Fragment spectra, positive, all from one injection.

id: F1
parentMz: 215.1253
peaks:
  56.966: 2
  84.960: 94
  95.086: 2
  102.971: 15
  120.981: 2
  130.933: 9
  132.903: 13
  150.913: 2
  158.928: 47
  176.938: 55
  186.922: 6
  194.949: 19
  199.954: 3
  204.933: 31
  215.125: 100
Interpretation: Likely inorganic or metal-containing ion. Elutes at 188 s.

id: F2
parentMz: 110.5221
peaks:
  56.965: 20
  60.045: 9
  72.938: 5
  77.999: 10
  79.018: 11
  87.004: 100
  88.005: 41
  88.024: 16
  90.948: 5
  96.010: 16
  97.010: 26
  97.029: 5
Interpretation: No confident match or formula. Elutes at 188 s.

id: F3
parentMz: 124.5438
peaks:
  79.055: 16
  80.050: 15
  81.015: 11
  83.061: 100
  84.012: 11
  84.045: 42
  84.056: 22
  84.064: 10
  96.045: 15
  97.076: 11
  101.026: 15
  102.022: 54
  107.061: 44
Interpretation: Not annotated. Elutes at 188 s.

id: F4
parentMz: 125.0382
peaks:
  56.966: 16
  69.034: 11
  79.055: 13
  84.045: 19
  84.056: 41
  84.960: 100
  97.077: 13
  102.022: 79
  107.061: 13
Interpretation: No annotation. Elutes at 189 s.

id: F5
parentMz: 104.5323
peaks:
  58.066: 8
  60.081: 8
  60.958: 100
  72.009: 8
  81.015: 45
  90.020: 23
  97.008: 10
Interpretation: No confident match or formula. Elutes at 189 s.

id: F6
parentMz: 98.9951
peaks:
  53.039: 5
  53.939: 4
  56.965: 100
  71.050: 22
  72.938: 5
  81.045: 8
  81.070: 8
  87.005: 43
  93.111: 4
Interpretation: Unknown. Elutes at 189 s.

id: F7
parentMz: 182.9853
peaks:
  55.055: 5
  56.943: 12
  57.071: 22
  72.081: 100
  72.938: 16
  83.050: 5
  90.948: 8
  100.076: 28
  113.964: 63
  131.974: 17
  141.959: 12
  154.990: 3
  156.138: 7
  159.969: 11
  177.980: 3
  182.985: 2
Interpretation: Reads as iron adduct ion (FeC5H7N2O2+). Elutes at 191 s.

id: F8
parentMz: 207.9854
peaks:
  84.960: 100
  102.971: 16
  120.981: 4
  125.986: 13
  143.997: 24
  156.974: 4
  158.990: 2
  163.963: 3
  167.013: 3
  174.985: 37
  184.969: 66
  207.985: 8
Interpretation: Likely inorganic or metal-containing ion. Elutes at 191 s.

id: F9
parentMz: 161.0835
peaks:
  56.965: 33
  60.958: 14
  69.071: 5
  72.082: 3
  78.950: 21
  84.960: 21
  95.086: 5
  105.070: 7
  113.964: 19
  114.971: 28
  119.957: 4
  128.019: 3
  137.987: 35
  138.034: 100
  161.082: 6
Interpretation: Small ions: 105.070 C8H9+, 95.086 C7H11+, 69.071 C5H9+. Elutes at 192 s.

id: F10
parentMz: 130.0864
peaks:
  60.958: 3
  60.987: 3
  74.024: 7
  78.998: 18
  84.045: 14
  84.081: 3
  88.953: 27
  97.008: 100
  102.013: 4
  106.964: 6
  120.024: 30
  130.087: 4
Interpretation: Tentative composition C6H12NO2+. Much of the strong signal is not assigned to this ion. Elutes at 194 s.

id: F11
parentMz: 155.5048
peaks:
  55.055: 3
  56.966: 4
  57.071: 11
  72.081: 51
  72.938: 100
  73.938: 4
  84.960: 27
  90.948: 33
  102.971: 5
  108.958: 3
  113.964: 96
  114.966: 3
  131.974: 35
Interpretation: Likely inorganic or metal-containing ion. A better scan would help confirm this. Elutes at 195 s.

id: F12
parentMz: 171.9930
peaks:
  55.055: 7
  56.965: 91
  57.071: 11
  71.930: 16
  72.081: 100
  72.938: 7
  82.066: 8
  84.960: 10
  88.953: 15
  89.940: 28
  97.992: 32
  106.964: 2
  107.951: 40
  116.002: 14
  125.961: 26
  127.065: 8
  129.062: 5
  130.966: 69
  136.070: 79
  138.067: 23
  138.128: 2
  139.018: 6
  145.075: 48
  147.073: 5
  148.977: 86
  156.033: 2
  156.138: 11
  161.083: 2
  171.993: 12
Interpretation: Reads as iron adduct ion (FeC4H8N2O2+). Elutes at 195 s.

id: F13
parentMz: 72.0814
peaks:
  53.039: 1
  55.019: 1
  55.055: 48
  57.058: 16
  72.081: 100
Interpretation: Likely formula C4H9N ([M+H]+, ion C4H10N+). Elutes at 197 s.
Fragment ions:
72.081: C4H10N+ precursor
55.055: C4H7+ loss of NH3

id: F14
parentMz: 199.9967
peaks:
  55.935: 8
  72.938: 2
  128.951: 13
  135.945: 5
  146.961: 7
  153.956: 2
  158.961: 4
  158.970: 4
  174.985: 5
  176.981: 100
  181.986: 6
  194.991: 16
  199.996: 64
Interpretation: Likely inorganic or metal-containing ion. Elutes at 199 s.

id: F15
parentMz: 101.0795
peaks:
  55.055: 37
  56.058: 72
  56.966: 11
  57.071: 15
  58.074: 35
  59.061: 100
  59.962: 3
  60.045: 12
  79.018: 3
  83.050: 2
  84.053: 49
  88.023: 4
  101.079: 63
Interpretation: Tentative composition C5H10NO+. The selected precursor is its M+1 isotope peak. Elutes at 199 s.

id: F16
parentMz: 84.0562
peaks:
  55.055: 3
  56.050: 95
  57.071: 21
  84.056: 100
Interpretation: Likely formula C3H5N3 ([M+H]+, ion C3H6N3+). Elutes at 199 s.

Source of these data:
Instrument: Q Exactive Plus
Study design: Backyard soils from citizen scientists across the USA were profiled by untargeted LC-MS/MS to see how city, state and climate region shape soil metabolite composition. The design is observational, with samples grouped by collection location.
State: VA
Material: backyard soil
Method: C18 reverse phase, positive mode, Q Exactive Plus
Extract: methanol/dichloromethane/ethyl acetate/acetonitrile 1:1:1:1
Setting: city: Virginia Beach
Project: Universtiy of Oklahoma USA soils 2019
